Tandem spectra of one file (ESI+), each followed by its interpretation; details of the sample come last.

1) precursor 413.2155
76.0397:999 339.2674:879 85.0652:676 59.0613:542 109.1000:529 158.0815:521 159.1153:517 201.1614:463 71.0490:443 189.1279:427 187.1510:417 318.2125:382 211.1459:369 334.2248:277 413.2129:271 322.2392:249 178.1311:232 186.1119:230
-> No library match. No formula scored well. By mass alone: 158.0815 C7H12NO3+, 76.0397 C2H6NO2+, 59.0613 C2H7N2+. Observed at 513 s.

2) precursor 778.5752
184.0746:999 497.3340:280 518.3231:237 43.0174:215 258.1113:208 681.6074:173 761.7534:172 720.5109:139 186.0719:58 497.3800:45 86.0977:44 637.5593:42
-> Tentative composition C45H81NO7P+. Likely class: Glycerophospholipids. Observed at 518 s.
Assigned peaks: 43.0174 C2H3O+ | 184.0746 C12H10NO+ | 518.3231 C26H49NO7P+ | 637.5593 C43H73O3+ | 681.6074 C45H79NO3+• | 720.5109 C42H73O7P+•

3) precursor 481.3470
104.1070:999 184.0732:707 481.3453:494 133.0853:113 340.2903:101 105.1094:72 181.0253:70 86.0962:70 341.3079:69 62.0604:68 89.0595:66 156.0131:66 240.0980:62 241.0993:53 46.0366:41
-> Tentative composition C24H51NO6P+. What was isolated is the M+1 isotope of that ion. Observed at 561 s.

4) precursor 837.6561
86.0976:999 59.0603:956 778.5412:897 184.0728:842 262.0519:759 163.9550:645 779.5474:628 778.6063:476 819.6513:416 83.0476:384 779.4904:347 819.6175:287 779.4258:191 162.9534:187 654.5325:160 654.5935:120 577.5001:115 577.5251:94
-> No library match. No formula scored well. By mass alone: 59.0603 C2H7N2+. Observed at 600 s.

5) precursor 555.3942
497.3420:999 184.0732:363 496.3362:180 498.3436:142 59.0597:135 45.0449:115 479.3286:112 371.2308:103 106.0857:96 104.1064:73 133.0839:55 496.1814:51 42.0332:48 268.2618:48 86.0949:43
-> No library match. No formula scored well. By mass alone: 106.0857 C4H12NO2+, 104.1064 C5H14NO+, 59.0597 C2H7N2+. Observed at 614 s.

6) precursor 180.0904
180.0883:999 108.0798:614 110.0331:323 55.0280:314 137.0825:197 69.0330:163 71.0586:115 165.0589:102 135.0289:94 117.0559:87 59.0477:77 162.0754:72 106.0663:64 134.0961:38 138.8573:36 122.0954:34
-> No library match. No formula scored well. By mass alone: 134.0961 C9H12N+. Observed at 490 s.

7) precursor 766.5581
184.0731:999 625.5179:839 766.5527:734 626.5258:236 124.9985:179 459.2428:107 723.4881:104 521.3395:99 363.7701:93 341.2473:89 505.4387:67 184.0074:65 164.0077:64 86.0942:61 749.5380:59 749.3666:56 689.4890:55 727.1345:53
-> Tentative composition C40H81NO10P+. Observed at 462 s.
Assigned peaks: 124.9985 C2H6O4P+ | 184.0731 C5H15NO4P+ | 505.4387 C29H62O4P+ | 625.5179 C34H74O7P+ | 626.5258 C37H73NO4P+ | 766.5527 C40H81NO10P+ (precursor)

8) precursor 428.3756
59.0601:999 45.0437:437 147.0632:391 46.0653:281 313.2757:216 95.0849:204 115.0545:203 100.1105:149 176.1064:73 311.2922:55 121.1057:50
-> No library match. No formula scored well. By mass alone: 115.0545 C9H7+, 95.0849 C7H11+, 59.0601 C2H7N2+, 46.0653 C2H8N+. Observed at 611 s.

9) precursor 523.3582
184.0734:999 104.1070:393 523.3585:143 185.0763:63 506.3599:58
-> The ion is C26H53NO7P+. Likely class: Glycerophospholipids. What was isolated is the M+1 isotope of that ion. Observed at 616 s.

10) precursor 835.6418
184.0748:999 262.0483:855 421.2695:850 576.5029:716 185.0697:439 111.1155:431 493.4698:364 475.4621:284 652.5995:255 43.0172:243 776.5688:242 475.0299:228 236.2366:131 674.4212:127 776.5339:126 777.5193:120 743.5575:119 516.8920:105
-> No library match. No formula scored well. Precursor loses C3H9N to 776.5688. By mass alone: 111.1155 C8H15+, 43.0172 C2H3O+. Observed at 606 s.

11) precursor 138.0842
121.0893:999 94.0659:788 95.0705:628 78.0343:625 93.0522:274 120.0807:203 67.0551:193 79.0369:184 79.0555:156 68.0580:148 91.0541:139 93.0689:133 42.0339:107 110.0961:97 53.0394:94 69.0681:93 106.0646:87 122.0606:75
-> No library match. No formula scored well. Observed at 526 s.

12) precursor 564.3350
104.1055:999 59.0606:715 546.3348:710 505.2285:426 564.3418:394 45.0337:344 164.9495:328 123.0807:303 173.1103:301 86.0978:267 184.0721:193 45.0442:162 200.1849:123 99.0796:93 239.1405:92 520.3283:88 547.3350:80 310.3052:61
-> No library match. No formula scored well. By mass alone: 59.0606 C2H7N2+, 45.0337 C2H5O+. Observed at 502 s.

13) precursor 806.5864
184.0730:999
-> Tentative composition C45H86KNO6P+. Another ion of the same compound would help confirm this. Observed at 570 s.

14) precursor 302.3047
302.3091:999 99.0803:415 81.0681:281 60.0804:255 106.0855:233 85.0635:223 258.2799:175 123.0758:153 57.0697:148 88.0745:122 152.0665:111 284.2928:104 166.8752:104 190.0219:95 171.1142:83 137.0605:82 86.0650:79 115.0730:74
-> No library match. No formula scored well. Precursor loses H2O to 284.2928. By mass alone: 106.0855 C4H12NO2+, 88.0745 C4H10NO+, 60.0804 C3H10N+, 57.0697 C4H9+. Observed at 545 s.

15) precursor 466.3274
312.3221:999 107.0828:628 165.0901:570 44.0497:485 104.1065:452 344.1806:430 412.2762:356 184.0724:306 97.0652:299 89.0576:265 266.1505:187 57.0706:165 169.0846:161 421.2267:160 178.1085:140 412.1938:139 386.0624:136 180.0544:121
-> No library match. No formula scored well. By mass alone: 104.1065 C5H14NO+, 97.0652 C6H9O+, 57.0706 C4H9+, 44.0497 C2H6N+. Often a marker: 104.1065 (choline); isomers are possible. Observed at 579 s.

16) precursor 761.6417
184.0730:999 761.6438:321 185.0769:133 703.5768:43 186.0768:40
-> Likely the lipid SM 38:1;O2 (C43H87N2O6P, [M+H]+). What was isolated is the M+2 isotope of that ion. Observed at 559 s.

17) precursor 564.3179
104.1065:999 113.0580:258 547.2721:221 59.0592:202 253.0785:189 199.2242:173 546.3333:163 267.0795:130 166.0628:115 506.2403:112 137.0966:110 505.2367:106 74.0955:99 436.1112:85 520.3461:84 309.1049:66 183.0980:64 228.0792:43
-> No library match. No formula scored well. By mass alone: 137.0966 C9H13O+, 104.1065 C5H14NO+, 74.0955 C4H12N+, 59.0592 C2H7N2+. Often a marker: 104.1065 (choline); isomers are possible. Observed at 484 s.

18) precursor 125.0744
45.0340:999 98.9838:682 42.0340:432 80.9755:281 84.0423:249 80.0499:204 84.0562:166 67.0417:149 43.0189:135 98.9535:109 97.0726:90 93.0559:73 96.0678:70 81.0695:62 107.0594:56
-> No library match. No formula scored well. Observed at 549 s.

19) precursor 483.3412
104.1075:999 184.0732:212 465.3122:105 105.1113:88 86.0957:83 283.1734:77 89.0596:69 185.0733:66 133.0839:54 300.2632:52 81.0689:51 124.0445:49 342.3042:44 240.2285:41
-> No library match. No formula scored well. By mass alone: 104.1075 C5H14NO+, 89.0596 C4H9O2+, 86.0957 C5H12N+. Often a marker: 104.1075 (choline); isomers are possible. Observed at 495 s.

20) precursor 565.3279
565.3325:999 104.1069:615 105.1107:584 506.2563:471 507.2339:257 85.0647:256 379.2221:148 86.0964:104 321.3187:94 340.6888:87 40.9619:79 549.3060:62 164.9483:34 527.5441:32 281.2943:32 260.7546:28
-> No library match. No formula scored well. Precursor loses C3H9N to 506.2563. By mass alone: 104.1069 C5H14NO+, 86.0964 C5H12N+. Often a marker: 104.1069 (choline), 86.0964 (leucine or isoleucine immonium); isomers are possible. Observed at 635 s.

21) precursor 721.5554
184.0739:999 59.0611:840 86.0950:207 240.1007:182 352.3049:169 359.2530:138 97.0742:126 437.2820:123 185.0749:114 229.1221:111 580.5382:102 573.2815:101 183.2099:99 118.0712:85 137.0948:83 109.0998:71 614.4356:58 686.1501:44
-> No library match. No formula scored well. Precursor loses C2H8NO4P to 580.5382. By mass alone: 59.0611 C2H7N2+. Observed at 483 s.

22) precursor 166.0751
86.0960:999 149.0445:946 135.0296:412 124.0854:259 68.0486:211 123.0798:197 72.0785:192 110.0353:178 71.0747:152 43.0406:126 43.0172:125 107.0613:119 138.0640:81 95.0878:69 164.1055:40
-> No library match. No formula scored well. By mass alone: 86.0960 C5H12N+, 43.0172 C2H3O+. Often a marker: 86.0960 (leucine or isoleucine immonium); isomers are possible. Observed at 536 s.

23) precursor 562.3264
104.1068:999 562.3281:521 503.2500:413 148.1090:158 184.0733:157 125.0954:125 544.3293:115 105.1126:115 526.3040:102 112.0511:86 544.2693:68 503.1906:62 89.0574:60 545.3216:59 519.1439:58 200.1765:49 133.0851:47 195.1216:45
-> Likely the lipid LPC 18:0 (C26H54NO7P, [M+K]+). Observed at 474 s.
Assigned peaks: 104.1068 C5H14NO+ | 125.0954 C8H13O+ | 503.2500 C23H45KO7P+ (C3H9N lost) | 526.3040 C26H50KNO5P+ (2 H2O lost) | 562.3281 C26H54KNO7P+ (precursor)

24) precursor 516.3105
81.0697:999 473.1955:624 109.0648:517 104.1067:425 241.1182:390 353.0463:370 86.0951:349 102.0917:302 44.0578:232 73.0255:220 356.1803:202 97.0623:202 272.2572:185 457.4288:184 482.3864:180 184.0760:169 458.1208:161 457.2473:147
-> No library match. No formula scored well. By mass alone: 104.1067 C5H14NO+, 102.0917 C5H12NO+, 86.0951 C5H12N+, 81.0697 C6H9+. Often a marker: 104.1067 (choline); isomers are possible. Observed at 547 s.

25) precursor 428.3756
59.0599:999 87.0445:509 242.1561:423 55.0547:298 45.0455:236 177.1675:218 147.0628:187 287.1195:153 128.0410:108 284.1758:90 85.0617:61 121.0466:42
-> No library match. No formula scored well. By mass alone: 87.0445 C4H7O2+, 59.0599 C2H7N2+, 55.0547 C4H7+. Observed at 582 s.

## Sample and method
Sample origin: Homo sapiens
Acquired on: 6545 Q-TOF LC/MS
Study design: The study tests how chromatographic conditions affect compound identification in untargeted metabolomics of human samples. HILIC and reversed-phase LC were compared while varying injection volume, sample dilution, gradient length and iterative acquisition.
Run details: dose: 10 uL injection
Study: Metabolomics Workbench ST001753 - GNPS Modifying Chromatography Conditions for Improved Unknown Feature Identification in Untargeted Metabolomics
